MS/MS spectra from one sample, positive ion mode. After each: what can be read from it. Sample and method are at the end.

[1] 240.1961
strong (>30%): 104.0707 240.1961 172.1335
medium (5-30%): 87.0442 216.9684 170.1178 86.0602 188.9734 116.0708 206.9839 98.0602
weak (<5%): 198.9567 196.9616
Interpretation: Small ions: 172.1335 C9H18NO2+, 170.1178 C9H16NO2+, 116.0708 C5H10NO2+, 104.0707 C4H10NO2+, 98.0602 C5H8NO+, 87.0442 C4H7O2+, 86.0602 C4H8NO+. Elutes at 295 s.

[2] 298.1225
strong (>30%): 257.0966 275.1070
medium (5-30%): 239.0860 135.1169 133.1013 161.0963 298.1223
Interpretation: Small ions: 135.1169 C10H15+, 133.1013 C10H13+. Elutes at 274 s.

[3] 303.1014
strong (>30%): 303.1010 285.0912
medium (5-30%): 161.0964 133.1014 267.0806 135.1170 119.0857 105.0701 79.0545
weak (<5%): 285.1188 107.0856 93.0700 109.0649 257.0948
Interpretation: Small ions: 135.1170 C10H15+, 133.1014 C10H13+, 119.0857 C9H11+, 105.0701 C8H9+, 79.0545 C6H7+. Elutes at 274 s.

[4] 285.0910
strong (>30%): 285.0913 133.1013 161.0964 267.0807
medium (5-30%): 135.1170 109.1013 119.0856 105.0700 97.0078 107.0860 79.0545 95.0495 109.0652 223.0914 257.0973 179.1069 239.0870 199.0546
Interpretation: Small ions: 135.1170 C10H15+, 133.1013 C10H13+, 119.0856 C9H11+, 109.1013 C8H13+, 109.0652 C7H9O+, 107.0860 C8H11+, 105.0700 C8H9+, 95.0495 C6H7O+, 79.0545 C6H7+. Elutes at 274 s.

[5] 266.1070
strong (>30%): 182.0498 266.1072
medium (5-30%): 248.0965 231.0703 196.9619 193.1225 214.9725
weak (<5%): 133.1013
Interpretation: Unassigned. Elutes at 282 s.

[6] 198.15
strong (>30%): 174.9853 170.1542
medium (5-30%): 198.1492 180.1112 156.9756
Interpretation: Small ions: 170.1542 C10H20NO+. Elutes at 287 s.

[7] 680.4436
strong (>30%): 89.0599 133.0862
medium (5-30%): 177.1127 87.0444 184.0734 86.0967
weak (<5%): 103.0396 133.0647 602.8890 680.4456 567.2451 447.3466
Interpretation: Small ions: 133.0862 C6H13O3+, 89.0599 C4H9O2+, 87.0444 C4H7O2+, 86.0967 C5H12N+. Elutes at 285 s.

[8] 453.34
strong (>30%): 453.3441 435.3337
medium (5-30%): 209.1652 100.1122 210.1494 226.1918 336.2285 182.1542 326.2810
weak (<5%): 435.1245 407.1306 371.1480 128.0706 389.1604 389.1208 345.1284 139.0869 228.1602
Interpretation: Small ions: 139.0869 C7H11N2O+, 128.0706 C6H10NO2+, 100.1122 C6H14N+. Elutes at 286 s.

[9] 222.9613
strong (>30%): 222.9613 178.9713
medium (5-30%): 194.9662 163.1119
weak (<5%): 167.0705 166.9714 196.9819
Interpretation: Reads as inorganic or metal-containing ion. Elutes at 273 s.

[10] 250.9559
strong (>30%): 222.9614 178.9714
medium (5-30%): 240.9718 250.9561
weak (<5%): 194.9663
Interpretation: Reads as inorganic or metal-containing ion. Elutes at 290 s.

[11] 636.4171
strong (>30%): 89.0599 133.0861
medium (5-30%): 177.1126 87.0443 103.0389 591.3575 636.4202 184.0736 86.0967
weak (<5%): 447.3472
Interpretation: Small ions: 133.0861 C6H13O3+, 103.0389 C4H7O3+, 89.0599 C4H9O2+, 87.0443 C4H7O2+, 86.0967 C5H12N+. Elutes at 277 s.

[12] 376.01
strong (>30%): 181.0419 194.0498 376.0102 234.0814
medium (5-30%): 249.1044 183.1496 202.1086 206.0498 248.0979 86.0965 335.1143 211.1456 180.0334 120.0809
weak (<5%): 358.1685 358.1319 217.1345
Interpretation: Small ions: 120.0809 C8H10N+, 86.0965 C5H12N+. Elutes at 283 s.

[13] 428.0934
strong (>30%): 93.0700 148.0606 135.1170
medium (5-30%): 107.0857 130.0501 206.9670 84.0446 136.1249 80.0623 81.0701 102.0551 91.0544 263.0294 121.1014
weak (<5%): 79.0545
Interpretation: Small ions: 135.1170 C10H15+, 130.0501 C5H8NO3+, 121.1014 C9H13+, 107.0857 C8H11+, 102.0551 C4H8NO2+, 93.0700 C7H9+, 91.0544 C7H7+, 84.0446 C4H6NO+, 81.0701 C6H9+. Elutes at 287 s.

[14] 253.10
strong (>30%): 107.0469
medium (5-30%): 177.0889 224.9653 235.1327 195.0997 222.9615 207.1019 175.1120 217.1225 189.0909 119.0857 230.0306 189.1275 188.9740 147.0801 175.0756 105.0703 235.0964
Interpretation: Small ions: 119.0857 C9H11+, 105.0703 C8H9+. Elutes at 283 s.

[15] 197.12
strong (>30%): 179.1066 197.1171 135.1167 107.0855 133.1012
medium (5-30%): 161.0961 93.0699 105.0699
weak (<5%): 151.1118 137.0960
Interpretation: Not annotated. Elutes at 295 s.

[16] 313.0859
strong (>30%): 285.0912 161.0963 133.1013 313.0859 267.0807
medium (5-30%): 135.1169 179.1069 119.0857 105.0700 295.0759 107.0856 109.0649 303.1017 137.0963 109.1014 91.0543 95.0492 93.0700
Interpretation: Small ions: 137.0963 C9H13O+, 135.1169 C10H15+, 133.1013 C10H13+, 119.0857 C9H11+, 109.1014 C8H13+, 109.0649 C7H9O+, 107.0856 C8H11+, 105.0700 C8H9+, 95.0492 C6H7O+, 93.0700 C7H9+, 91.0543 C7H7+. Elutes at 294 s.

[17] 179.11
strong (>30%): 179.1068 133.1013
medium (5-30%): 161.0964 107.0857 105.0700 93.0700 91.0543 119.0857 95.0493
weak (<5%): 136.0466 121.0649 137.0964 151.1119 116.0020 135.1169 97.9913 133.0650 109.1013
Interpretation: No annotation. Elutes at 271 s.

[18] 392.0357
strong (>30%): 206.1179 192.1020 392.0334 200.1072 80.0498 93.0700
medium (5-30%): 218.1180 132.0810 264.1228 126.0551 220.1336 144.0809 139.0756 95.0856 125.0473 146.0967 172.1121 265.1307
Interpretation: Small ions: 172.1121 C12H14N+, 146.0967 C10H12N+, 144.0809 C10H10N+, 132.0810 C9H10N+, 126.0551 C6H8NO2+, 95.0856 C7H11+, 93.0700 C7H9+, 80.0498 C5H6N+. Elutes at 285 s.

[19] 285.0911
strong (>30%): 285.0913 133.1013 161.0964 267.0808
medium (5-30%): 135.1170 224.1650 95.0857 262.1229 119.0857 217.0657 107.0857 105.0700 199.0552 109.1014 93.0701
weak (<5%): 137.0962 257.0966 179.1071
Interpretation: Small ions: 137.0962 C9H13O+, 135.1170 C10H15+, 133.1013 C10H13+, 119.0857 C9H11+, 109.1014 C8H13+, 107.0857 C8H11+, 105.0700 C8H9+, 95.0857 C7H11+, 93.0701 C7H9+. Elutes at 295 s.

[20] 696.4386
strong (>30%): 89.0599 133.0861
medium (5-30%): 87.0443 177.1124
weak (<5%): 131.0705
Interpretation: Small ions: 133.0861 C6H13O3+, 89.0599 C4H9O2+, 87.0443 C4H7O2+. Elutes at 292 s.

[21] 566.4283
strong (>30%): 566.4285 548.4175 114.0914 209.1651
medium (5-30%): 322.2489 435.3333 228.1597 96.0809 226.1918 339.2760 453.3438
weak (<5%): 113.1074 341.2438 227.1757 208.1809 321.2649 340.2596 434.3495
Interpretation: Small ions: 114.0914 C6H12NO+, 113.1074 C6H13N2+, 96.0809 C6H10N+. Elutes at 289 s.

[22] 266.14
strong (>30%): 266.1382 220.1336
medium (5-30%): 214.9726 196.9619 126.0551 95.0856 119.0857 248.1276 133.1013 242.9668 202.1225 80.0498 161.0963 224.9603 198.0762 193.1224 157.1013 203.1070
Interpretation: Small ions: 157.1013 C12H13+, 133.1013 C10H13+, 126.0551 C6H8NO2+, 119.0857 C9H11+, 95.0856 C7H11+, 80.0498 C5H6N+. Elutes at 273 s.

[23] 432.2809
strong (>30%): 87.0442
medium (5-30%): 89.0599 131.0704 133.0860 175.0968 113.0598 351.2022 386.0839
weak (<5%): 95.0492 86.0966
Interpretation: Small ions: 133.0860 C6H13O3+, 131.0704 C6H11O3+, 113.0598 C6H9O2+, 89.0599 C4H9O2+, 87.0442 C4H7O2+. Elutes at 272 s.

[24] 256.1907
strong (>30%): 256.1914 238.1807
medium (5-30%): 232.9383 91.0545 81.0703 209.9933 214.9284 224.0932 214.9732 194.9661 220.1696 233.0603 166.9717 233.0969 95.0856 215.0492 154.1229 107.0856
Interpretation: Small ions: 154.1229 C9H16NO+, 107.0856 C8H11+, 95.0856 C7H11+, 81.0703 C6H9+. Elutes at 280 s.

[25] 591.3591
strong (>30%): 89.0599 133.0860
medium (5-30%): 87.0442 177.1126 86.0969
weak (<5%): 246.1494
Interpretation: Small ions: 133.0860 C6H13O3+, 89.0599 C4H9O2+, 87.0442 C4H7O2+, 86.0969 C5H12N+. Elutes at 277 s.

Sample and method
Study organism: Pseudonitzschia
Mass spectrometer: Q-Exactive
This injection: extract: unfiltered; setting: coastal seawater site; material: coastal seawater dissolved organic matter
Dataset: Pseudonitzschia Metabolomes
